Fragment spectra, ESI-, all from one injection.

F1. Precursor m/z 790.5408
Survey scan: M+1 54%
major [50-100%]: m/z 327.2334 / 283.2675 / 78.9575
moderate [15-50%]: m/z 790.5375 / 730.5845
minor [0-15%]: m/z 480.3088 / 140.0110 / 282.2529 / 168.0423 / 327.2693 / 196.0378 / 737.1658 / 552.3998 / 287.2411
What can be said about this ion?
Assigned ions: 480.3088 C23H47NO7P-, 327.2334 C22H31O2-. Likely formula C45H78NO8P ([M-H]-, ion C45H77NO8P-). Much of the strong signal is not assigned to this ion. It comes off at 10.4 min. Collision energy 40.

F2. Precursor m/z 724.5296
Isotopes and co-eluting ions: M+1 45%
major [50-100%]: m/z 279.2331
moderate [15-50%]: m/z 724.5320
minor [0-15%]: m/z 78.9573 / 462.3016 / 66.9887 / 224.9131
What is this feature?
Likely formula C41H76NO7P ([M-H]-, ion C41H75NO7P-). A better scan would help confirm this. (p = 0.77). It comes off at 9.5 min. Collision energy 40.

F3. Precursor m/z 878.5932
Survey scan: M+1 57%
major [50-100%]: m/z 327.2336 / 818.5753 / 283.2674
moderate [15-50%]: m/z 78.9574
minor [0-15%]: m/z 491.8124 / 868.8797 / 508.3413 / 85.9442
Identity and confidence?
Ion formula probably C49H85NO10P-. A better scan would help confirm this. It comes off at 9.9 min. Collision energy 40.

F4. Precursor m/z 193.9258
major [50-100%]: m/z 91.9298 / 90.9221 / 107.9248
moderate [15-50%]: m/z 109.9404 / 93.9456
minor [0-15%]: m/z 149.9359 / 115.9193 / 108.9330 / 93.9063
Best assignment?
Reads as inorganic or metal-containing ion. (p = 0.80). It comes off at 9.6 min. Collision energy 40.

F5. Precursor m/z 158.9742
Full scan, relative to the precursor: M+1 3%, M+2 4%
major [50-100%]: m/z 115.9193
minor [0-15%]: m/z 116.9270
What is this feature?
Reads as inorganic or metal-containing ion. (p = 0.80). It comes off at 9.3 min. Collision energy 40.

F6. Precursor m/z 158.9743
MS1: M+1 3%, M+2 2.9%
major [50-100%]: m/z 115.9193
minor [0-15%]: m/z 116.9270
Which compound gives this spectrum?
Reads as inorganic or metal-containing ion. (p = 0.80). It comes off at 9.8 min. Collision energy 40.

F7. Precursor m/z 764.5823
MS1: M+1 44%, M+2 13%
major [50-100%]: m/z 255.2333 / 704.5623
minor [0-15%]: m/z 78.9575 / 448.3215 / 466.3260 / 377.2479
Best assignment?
Likely formula C40H82NO7P ([M+HCOO]-, ion C41H83NO9P-). (p = 0.96). It comes off at 10.5 min. Collision energy 40.

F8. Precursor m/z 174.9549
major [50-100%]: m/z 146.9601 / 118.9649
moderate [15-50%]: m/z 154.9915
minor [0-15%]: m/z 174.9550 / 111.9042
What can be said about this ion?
Reads as inorganic or metal-containing ion. A better scan would help confirm this. (p = 0.78). It comes off at 9.2 min. Collision energy 40.

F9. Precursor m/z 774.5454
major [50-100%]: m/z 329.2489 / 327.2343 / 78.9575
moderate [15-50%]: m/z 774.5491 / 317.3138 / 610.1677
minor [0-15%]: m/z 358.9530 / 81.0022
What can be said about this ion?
The ion is C45H77NO7P-. A better scan would help confirm this. It comes off at 9.9 min. Collision energy 40.

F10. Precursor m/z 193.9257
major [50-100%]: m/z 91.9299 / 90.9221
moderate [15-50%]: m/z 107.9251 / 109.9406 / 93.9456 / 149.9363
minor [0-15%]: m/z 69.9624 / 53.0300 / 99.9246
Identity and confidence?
Reads as inorganic or metal-containing ion. (p = 0.80). It comes off at 10.2 min. Collision energy 40.

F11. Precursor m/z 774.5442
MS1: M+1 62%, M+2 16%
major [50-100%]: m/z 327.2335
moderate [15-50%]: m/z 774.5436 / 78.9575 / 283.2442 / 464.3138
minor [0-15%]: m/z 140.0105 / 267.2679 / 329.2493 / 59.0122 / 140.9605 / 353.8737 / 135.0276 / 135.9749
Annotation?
Assigned ions: 464.3138 C23H47NO6P-, 327.2335 C22H31O2-. A weak lead: PE O-40:7, C45H78NO7P, [M-H]-. (p = 0.57). It comes off at 10.2 min. Collision energy 40.

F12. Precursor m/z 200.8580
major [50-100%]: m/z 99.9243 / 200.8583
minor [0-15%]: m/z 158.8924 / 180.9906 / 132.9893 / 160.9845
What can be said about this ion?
Reads as inorganic or metal-containing ion. (p = 0.80). It comes off at 10.0 min. Collision energy 40.

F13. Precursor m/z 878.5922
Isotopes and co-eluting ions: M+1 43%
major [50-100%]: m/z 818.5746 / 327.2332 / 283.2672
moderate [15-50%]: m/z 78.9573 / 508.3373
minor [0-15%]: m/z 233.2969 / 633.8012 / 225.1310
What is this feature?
The ion is C49H85NO10P-. A better scan would help confirm this. It comes off at 9.4 min. Collision energy 40.

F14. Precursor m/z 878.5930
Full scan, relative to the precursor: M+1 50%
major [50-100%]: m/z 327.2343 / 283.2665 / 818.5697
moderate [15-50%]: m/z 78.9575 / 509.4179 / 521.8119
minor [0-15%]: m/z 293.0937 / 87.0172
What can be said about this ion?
Assigned ions: 818.5697 C47H81NO8P-, 293.0937 C15H18O4P-. The ion is C49H85NO10P-. It comes off at 10.2 min. Collision energy 40.

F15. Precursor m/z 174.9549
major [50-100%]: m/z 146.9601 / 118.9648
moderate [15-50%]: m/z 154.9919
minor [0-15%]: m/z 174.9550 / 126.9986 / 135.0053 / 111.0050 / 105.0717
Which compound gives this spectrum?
Reads as inorganic or metal-containing ion. (p = 0.80). It comes off at 10.1 min. Collision energy 40.

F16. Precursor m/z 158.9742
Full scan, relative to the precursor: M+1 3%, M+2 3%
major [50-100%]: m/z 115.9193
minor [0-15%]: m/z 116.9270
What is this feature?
Reads as inorganic or metal-containing ion. (p = 0.80). It comes off at 10.6 min. Collision energy 40.

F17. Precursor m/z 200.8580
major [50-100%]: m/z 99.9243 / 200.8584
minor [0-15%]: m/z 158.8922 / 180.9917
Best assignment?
Reads as inorganic or metal-containing ion. (p = 0.80). It comes off at 10.5 min. Collision energy 40.

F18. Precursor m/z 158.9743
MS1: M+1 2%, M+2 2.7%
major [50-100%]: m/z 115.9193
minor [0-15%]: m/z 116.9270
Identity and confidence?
Reads as inorganic or metal-containing ion. (p = 0.80). It comes off at 10.3 min. Collision energy 40.

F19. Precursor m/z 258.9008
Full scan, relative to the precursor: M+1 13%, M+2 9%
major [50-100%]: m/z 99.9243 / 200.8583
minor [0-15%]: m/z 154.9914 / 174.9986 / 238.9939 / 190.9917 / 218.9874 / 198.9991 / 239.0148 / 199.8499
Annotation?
Reads as inorganic or metal-containing ion. (p = 0.80). It comes off at 10.1 min. Collision energy 40.

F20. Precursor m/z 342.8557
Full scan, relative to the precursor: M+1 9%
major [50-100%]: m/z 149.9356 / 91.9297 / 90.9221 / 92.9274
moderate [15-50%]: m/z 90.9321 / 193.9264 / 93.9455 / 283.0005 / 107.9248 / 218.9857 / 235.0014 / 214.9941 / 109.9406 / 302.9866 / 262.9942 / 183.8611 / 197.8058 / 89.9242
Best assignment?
Reads as inorganic or metal-containing ion. (p = 0.80). It comes off at 9.7 min. Collision energy 40.

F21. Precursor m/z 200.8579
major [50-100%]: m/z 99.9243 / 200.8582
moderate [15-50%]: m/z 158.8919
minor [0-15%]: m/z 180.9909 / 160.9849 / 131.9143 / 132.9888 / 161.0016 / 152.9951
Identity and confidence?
Reads as inorganic or metal-containing ion. (p = 0.80). It comes off at 9.3 min. Collision energy 40.

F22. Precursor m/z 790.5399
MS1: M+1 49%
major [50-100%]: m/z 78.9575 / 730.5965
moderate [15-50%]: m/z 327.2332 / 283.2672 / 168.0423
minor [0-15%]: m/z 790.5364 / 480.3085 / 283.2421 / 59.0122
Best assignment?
The ion is C45H77NO8P-. Much of the strong signal is not assigned to this ion. It comes off at 10.1 min. Collision energy 40.

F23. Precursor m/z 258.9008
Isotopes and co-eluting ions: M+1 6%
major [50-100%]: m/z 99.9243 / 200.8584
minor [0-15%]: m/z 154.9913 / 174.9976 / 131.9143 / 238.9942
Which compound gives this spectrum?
Reads as inorganic or metal-containing ion. (p = 0.80). It comes off at 10.6 min. Collision energy 40.

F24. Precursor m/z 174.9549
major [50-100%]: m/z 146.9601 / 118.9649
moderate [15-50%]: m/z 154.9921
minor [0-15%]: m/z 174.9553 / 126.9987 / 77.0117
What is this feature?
Reads as inorganic or metal-containing ion. (p = 0.80). It comes off at 9.5 min. Collision energy 40.

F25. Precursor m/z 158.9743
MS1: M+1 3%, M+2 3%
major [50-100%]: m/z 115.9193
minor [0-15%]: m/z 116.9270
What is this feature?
Reads as inorganic or metal-containing ion. (p = 0.80). It comes off at 10.0 min. Collision energy 40.

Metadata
Species: Mus musculus
Mass spectrometer: Thermo Q Exactive Plus Orbitrap
Study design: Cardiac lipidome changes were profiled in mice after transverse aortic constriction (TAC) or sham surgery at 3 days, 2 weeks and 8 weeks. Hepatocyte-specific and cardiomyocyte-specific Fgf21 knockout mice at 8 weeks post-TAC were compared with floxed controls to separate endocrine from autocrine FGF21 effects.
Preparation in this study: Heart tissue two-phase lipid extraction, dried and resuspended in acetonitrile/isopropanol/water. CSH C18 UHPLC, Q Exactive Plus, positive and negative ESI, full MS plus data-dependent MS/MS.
This injection: genotype: Fgf21 floxed control (wild type); treatment: sham surgery (control); time: 2 weeks post-surgery; material: heart; method: negative ion mode, reversed phase C18
Study: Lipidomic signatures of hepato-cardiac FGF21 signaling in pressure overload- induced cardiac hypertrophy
